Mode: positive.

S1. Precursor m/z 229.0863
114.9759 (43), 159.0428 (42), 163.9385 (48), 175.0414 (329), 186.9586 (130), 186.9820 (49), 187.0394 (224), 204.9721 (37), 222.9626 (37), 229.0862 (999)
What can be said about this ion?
Ion formula C14H13O3+; adduct and structure open. Retention time: 9.7 min.

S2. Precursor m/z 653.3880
227.0889 (15), 241.2138 (52, C15H29O2+), 267.1214 (21), 409.2542 (38), 410.2600 (25), 413.1796 (139), 415.1808 (19), 449.2846 (17, C24H42NaO6+), 453.2086 (20, C21H34NaO9+), 653.3892 (999, precursor)
Annotation?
Likely formula C33H58O11 ([M+Na]+, ion C33H58NaO11+). This scan alone may not settle the call. Retention time: 10.0 min.

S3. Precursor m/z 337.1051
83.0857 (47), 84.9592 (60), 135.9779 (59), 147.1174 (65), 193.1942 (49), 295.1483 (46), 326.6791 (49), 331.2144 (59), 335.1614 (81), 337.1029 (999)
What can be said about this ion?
Fragments with one fitting formula: 147.1174 C11H15+, 83.0857 C6H11+. Retention time: 10.1 min.

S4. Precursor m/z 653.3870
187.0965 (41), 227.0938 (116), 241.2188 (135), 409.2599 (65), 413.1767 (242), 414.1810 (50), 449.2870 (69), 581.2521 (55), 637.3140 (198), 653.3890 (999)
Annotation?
Ion formula C33H58NaO11+; adduct and structure open. This scan alone may not settle the call. Retention time: 10.0 min.

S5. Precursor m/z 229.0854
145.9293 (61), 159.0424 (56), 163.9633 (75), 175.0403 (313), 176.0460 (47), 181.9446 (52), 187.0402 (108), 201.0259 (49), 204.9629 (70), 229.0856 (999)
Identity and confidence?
Best ion formula, uncertain: C14H13O3+. Retention time: 9.7 min.

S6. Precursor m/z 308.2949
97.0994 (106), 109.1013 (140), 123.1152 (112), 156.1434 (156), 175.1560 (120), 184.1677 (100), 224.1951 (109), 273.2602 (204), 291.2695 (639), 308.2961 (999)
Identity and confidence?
Probably FA 20:2 amide, C20H37NO, as [M+H]+. Retention time: 9.7 min.

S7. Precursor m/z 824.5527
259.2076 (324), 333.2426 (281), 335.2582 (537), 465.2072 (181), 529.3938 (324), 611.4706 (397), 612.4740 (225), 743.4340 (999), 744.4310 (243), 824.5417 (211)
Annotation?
No annotation. Retention time: 10.5 min.

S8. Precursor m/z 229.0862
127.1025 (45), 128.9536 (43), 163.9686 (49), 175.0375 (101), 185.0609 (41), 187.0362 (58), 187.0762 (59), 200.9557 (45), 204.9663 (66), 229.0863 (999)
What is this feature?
Best ion formula, uncertain: C14H13O3+. Retention time: 9.8 min.

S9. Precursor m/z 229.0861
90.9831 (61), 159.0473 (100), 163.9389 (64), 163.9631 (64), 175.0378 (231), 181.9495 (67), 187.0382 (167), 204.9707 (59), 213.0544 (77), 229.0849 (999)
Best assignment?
Likely formula C14H12O3 ([M+H]+, ion C14H13O3+). Retention time: 9.7 min.

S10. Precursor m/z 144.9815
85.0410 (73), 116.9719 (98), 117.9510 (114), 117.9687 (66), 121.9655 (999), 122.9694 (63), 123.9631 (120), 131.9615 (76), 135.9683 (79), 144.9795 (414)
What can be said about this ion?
Likely inorganic or metal-containing ion. Retention time: 10.3 min.

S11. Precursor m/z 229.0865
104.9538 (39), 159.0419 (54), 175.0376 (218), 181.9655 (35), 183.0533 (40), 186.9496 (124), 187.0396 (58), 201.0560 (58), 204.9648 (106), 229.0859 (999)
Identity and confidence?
Likely formula C14H12O3 ([M+H]+, ion C14H13O3+). Retention time: 9.8 min.

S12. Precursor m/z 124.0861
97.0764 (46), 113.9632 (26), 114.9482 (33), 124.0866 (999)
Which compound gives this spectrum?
Best ion formula, uncertain: C6H10N3+. This scan alone may not settle the call. Retention time: 9.5 min.

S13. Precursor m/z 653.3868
227.0901 (22), 241.2154 (47, C15H29O2+), 242.2205 (23), 267.1221 (14), 409.2523 (54, C21H38NaO6+), 413.1789 (118), 414.1783 (20), 449.2920 (14, C26H41O6+), 453.2033 (22), 653.3872 (999, precursor)
Best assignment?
Likely formula C33H58O11 ([M+Na]+, ion C33H58NaO11+). Likely class: Carboxylic acids and derivatives. Retention time: 10.0 min.

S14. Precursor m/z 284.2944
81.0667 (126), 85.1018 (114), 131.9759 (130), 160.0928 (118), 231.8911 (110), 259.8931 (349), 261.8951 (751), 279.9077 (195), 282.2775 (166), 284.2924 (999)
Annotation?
Best ion formula, uncertain: C18H38NO+. Some main peaks are unassigned, so the spectrum may be mixed. Retention time: 10.4 min.

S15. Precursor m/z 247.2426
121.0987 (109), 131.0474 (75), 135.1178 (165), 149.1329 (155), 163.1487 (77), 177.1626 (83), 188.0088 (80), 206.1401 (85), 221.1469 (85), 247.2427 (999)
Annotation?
Best ion formula, uncertain: C18H31+. Retention time: 9.5 min.

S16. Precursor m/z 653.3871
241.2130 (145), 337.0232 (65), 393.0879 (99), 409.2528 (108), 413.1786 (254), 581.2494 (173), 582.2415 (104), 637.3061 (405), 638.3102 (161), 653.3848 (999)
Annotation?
Ion formula C33H58NaO11+; adduct and structure open. This scan alone may not settle the call. Retention time: 10.0 min.

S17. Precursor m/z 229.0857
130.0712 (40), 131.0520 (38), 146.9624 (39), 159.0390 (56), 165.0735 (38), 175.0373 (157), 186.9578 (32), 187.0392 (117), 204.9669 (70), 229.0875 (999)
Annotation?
Best ion formula, uncertain: C14H13O3+. Retention time: 10.0 min.

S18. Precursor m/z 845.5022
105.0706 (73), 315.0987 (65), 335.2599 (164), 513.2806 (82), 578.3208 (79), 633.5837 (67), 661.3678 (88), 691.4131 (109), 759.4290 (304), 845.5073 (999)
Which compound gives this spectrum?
Fragments with one fitting formula: 105.0706 C8H9+. Retention time: 9.8 min.

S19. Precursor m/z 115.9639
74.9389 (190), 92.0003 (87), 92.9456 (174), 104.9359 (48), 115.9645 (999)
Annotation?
Likely inorganic or metal-containing ion. Retention time: 10.2 min.

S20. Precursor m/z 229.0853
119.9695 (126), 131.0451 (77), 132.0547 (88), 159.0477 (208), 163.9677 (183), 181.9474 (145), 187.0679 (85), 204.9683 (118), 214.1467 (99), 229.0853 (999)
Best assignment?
Ion formula C14H13O3+; adduct and structure open. This scan alone may not settle the call. Retention time: 9.9 min.

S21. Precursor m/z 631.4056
187.0924 (72), 241.2177 (999, C15H29O2+), 242.2201 (142), 245.1379 (304, C12H21O5+), 246.1390 (44), 373.1869 (100, C18H29O8+), 427.3071 (138, C24H43O6+), 431.2381 (59), 613.3979 (133, C33H57O10+ (H2O lost)), 614.3987 (68)
Annotation?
Likely formula C33H58O11 ([M+H]+, ion C33H59O11+). Another ion of the same compound would help confirm this. Retention time: 10.0 min.

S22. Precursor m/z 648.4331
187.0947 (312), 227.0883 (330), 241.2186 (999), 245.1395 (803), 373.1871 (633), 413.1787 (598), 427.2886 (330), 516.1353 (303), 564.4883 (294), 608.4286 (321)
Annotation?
Ion formula C33H62NO11+; adduct and structure open. Another ion of the same compound would help confirm this. Some main peaks are unassigned, so the spectrum may be mixed. Retention time: 10.1 min.

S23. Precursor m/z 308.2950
81.0710 (81, C6H9+), 95.0871 (70), 97.1027 (91), 128.1063 (109, C7H14NO+), 143.1255 (64), 212.1999 (65, C13H26NO+ (C7H12 lost)), 273.2585 (171, C20H33+ (H2O + NH3 lost)), 291.2682 (352, C20H35O+ (NH3 lost)), 292.2665 (73), 308.2953 (999, precursor)
Which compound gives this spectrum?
Probably FA 20:2 amide, C20H37NO, as [M+H]+. Retention time: 9.8 min.

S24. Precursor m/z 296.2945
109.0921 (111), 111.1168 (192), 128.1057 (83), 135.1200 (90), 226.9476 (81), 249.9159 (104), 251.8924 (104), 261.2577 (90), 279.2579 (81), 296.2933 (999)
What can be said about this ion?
Best ion formula, uncertain: C19H38NO+. Retention time: 9.9 min.

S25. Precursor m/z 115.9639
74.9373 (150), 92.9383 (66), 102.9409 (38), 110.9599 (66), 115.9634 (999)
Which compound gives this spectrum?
Likely inorganic or metal-containing ion. This scan alone may not settle the call. Retention time: 10.3 min.

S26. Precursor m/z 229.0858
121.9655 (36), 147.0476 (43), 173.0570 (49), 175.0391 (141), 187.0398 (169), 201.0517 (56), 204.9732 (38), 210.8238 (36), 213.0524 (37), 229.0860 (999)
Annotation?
Likely formula C14H12O3 ([M+H]+, ion C14H13O3+). Retention time: 9.9 min.

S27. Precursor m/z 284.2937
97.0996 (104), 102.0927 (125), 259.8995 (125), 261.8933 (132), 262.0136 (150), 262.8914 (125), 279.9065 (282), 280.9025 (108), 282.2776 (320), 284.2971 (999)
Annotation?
Best ion formula, uncertain: C18H38NO+. Retention time: 10.4 min.

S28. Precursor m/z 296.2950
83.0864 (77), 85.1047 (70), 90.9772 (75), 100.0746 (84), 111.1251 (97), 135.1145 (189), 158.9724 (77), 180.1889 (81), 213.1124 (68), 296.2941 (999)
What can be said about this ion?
Best ion formula, uncertain: C19H38NO+. This scan alone may not settle the call. Retention time: 9.9 min.

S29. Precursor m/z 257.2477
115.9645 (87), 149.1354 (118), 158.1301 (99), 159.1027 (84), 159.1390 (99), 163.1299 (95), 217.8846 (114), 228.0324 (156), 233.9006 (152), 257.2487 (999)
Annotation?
Best ion formula, uncertain: C16H33O2+. This scan alone may not settle the call. Retention time: 10.0 min.

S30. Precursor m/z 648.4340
169.0855 (248, C9H13O3+), 187.0947 (200, C9H15O4+), 241.2160 (999, C15H29O2+), 242.2150 (235), 245.1339 (519, C19H17+), 374.1887 (226), 413.1800 (235), 427.3024 (220, C24H43O6+), 613.4011 (347), 648.4291 (264, precursor)
Best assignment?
Likely formula C33H58O11 ([M+NH4]+, ion C33H62NO11+). Another ion of the same compound would help confirm this. Retention time: 10.0 min.

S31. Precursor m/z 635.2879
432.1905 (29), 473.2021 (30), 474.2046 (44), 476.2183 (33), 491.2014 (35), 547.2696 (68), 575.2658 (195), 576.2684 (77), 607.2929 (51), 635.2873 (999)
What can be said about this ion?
Best ion formula, uncertain: C34H44NaO10+. This scan alone may not settle the call. Retention time: 10.4 min.
Candidates for C34H44O10 [M+Na]+, with the chance of each: CC(=O)OCC1=C(C)CC(C(C)C2CC(OC(C)=O)C3C4CC5OC56C(OC(C)=O)C=CC(=O)C6(C)C4CCC23C)OC1=O: 0.07 | CC(=O)OCC1=C(C)CC(C(C)C2CCC3C4CC5OC56C(OC(C)=O)C=CC(=O)C6(C)C4CC(OC(C)=O)C23C)OC1=O: 0.06 | CC(=O)OCC1=C(C)CC(C(C)C2CCC3C4CC5OC56C(OC(C)=O)C=CC(=O)C6(COC(C)=O)C4CCC23C)OC1=O: 0.04 | none of these: 0.83

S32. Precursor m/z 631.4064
187.0968 (78, C9H15O4+), 241.2168 (999, C15H29O2+), 242.2216 (206), 245.1380 (411, C12H21O5+), 246.1398 (73), 374.1875 (70), 427.3056 (260, C24H43O6+), 431.2307 (166, C21H35O9+), 613.3973 (209, C33H57O10+ (H2O lost)), 615.3954 (74)
What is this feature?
Likely formula C33H58O11 ([M+H]+, ion C33H59O11+). Another ion of the same compound would help confirm this. Retention time: 10.0 min.

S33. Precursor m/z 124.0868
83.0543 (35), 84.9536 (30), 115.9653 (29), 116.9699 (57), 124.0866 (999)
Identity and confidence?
Best ion formula, uncertain: C6H10N3+. Retention time: 10.2 min.

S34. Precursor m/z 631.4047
141.0948 (88), 169.0830 (85), 187.0976 (149, C9H15O4+), 241.2163 (999, C15H29O2+), 242.2202 (163), 245.1384 (455, C12H21O5+), 427.3037 (244, C24H43O6+), 428.3138 (97), 431.2267 (142, C21H35O9+), 613.3921 (145, C33H57O10+ (H2O lost))
Which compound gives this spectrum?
Likely formula C33H58O11 ([M+H]+, ion C33H59O11+). Another ion of the same compound would help confirm this. Retention time: 10.0 min.

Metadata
Sample origin: Citrus sinensis
Mass spectrometer: maXis 4G
Preparation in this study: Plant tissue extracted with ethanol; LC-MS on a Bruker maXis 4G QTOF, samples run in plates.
Sample: material: Leaf; hlb disease rating: 1; genotype: rootstock: 897 (Cleo x Flying Dragon Trifoliate); health: Unclassified; strain: Ruby Red
Project: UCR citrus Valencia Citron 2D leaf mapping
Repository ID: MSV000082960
